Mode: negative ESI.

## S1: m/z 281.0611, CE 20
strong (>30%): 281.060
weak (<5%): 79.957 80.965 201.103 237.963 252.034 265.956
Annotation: Ion formula probably C12H13N2O4S-. Estimated probability 0.65.
Peaks: 80.965 HO3S- | 201.103 C12H13N2O- | 252.034 C11H10NO4S- | 281.060 C12H13N2O4S- (precursor)

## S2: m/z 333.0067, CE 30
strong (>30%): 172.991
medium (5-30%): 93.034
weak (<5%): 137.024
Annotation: Candidate ion formulas, none certain: C15H9O7S- (score 0.49, explains 94%).

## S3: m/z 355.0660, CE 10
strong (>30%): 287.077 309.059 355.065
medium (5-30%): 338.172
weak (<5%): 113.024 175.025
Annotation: Precursor loses CH2O2 to 309.059. Candidate ion formulas, none certain: C15H15O10- (score 0.38, explains 80%).

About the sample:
Organism listed for the study: Homo sapiens
Data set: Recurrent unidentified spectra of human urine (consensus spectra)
